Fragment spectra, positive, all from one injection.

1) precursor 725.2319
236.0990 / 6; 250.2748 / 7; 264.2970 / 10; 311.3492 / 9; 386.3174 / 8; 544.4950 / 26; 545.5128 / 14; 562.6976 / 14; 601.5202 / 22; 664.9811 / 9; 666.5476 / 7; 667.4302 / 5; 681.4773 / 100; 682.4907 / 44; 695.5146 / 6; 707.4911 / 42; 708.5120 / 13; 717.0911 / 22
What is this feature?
Best ion formula, uncertain: C33H41O18+. This scan alone may not settle the call. Much of the strong signal is not assigned to this ion. It comes off at 1300 s.

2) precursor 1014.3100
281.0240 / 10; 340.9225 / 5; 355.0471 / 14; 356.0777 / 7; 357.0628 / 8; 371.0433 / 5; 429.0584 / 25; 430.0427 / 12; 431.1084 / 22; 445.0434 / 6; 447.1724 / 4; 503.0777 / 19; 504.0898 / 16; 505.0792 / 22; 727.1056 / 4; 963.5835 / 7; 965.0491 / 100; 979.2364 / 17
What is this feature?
Likely siloxane background ion. This scan alone may not settle the call. Confidence 0.92. It comes off at 1287 s.

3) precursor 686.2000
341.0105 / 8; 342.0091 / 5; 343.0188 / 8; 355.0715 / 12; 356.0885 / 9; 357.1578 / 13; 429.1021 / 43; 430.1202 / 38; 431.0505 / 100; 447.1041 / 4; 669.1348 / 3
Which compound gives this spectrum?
Likely siloxane background ion. This scan alone may not settle the call. Confidence 0.93. It comes off at 1296 s.

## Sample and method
Acquired on: LTQ Velos ETD
Run type: pooled QC
Method: lipidomics LC-MS/MS positive mode
Title: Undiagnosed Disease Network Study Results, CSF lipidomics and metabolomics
